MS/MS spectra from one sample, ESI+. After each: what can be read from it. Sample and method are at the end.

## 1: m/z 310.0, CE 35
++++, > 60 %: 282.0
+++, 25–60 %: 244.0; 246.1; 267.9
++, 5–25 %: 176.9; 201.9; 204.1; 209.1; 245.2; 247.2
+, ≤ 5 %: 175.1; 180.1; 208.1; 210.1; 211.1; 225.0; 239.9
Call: Reads as inorganic or metal-containing ion. This scan alone may not settle the call. Eluted at 219 s.

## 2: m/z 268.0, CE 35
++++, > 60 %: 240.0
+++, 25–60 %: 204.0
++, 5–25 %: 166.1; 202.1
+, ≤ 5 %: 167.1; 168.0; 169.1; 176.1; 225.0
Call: Reads as inorganic or metal-containing ion. This scan alone may not settle the call. Eluted at 220 s.

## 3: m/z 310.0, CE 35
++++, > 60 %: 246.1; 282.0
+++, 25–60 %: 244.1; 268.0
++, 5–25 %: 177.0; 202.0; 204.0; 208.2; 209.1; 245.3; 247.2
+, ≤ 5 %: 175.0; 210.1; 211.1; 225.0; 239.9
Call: Reads as inorganic or metal-containing ion. This scan alone may not settle the call. Eluted at 221 s.

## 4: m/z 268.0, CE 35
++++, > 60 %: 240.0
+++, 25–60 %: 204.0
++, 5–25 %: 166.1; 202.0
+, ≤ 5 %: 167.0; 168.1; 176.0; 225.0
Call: Reads as inorganic or metal-containing ion. This scan alone may not settle the call. Eluted at 222 s.

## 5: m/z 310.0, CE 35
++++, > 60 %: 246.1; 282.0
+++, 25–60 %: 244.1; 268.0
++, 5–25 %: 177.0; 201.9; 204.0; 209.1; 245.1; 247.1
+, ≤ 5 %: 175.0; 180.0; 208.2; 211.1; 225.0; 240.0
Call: Reads as inorganic or metal-containing ion. This scan alone may not settle the call. Eluted at 223 s.

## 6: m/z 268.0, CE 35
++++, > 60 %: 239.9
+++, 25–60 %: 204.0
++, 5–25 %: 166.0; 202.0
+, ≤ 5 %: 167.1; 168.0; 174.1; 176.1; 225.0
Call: Reads as inorganic or metal-containing ion. This scan alone may not settle the call. Eluted at 223 s.

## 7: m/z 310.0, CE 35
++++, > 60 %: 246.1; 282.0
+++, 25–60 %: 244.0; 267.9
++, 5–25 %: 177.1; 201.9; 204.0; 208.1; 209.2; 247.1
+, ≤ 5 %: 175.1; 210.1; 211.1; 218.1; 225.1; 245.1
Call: Reads as inorganic or metal-containing ion. This scan alone may not settle the call. Eluted at 225 s.

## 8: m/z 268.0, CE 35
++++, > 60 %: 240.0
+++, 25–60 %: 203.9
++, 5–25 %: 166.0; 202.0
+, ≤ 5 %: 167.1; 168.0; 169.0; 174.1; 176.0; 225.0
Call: Reads as inorganic or metal-containing ion. This scan alone may not settle the call. Eluted at 225 s.

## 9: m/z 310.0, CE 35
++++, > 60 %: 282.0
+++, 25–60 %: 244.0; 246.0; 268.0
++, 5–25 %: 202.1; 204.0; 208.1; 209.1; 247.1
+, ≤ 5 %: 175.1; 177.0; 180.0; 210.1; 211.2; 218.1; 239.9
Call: Reads as inorganic or metal-containing ion. This scan alone may not settle the call. Eluted at 226 s.

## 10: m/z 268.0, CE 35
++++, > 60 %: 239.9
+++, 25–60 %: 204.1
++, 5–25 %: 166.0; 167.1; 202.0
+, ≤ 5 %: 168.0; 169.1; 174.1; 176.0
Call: Reads as inorganic or metal-containing ion. This scan alone may not settle the call. Eluted at 227 s.

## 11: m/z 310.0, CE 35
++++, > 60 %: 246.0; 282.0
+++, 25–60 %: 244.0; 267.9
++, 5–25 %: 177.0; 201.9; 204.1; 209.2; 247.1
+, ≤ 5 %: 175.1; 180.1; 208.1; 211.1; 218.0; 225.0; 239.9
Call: Reads as inorganic or metal-containing ion. This scan alone may not settle the call. Eluted at 228 s.

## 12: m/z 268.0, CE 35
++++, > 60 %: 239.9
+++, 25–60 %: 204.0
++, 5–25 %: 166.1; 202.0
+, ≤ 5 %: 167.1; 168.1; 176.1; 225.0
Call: Reads as inorganic or metal-containing ion. Eluted at 229 s.

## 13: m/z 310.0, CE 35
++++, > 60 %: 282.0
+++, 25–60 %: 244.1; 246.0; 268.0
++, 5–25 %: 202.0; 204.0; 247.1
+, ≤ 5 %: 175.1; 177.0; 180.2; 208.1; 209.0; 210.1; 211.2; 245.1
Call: Reads as inorganic or metal-containing ion. This scan alone may not settle the call. Eluted at 230 s.

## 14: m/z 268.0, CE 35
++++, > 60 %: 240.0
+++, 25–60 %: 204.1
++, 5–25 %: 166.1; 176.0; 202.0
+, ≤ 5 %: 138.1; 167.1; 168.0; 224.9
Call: Reads as inorganic or metal-containing ion. This scan alone may not settle the call. Eluted at 230 s.

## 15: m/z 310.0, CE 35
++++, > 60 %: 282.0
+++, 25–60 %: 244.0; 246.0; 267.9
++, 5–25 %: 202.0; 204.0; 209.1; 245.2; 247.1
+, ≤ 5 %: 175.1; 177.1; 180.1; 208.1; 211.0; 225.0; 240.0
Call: Reads as inorganic or metal-containing ion. Eluted at 232 s.

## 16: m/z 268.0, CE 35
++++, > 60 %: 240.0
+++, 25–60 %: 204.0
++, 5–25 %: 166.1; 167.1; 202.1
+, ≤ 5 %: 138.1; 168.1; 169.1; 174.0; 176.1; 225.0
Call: Reads as inorganic or metal-containing ion. This scan alone may not settle the call. Eluted at 232 s.

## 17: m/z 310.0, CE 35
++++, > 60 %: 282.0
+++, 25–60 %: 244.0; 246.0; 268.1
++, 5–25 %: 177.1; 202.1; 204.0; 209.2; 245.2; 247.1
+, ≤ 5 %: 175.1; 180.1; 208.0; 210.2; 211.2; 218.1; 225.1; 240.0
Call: Reads as inorganic or metal-containing ion. This scan alone may not settle the call. Eluted at 233 s.

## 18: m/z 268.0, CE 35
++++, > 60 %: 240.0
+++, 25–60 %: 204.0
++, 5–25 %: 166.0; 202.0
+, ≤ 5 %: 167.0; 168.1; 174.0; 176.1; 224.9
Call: Reads as inorganic or metal-containing ion. This scan alone may not settle the call. Eluted at 234 s.

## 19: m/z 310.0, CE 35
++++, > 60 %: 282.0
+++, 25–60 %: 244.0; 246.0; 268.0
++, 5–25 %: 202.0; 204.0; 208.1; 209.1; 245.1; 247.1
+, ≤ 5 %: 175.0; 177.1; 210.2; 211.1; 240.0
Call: Reads as inorganic or metal-containing ion. Eluted at 235 s.

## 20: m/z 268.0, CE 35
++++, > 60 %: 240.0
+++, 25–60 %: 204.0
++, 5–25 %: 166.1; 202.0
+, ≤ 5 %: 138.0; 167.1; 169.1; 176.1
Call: Reads as inorganic or metal-containing ion. This scan alone may not settle the call. Eluted at 235 s.

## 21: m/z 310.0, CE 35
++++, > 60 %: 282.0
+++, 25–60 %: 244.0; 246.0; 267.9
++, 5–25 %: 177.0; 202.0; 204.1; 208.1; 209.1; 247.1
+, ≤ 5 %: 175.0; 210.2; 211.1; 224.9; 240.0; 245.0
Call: Reads as inorganic or metal-containing ion. This scan alone may not settle the call. Eluted at 237 s.

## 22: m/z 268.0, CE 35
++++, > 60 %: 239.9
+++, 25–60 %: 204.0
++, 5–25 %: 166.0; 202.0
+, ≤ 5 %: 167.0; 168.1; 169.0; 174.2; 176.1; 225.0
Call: Reads as inorganic or metal-containing ion. This scan alone may not settle the call. Eluted at 237 s.

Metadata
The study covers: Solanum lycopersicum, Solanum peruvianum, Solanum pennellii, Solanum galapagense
MS platform: LTQ-FT (Thermo Fisher Scientific)
Run details: tissue: fruit; organism: Solanum pimpinellifolium; cultivar: LA1589
Study: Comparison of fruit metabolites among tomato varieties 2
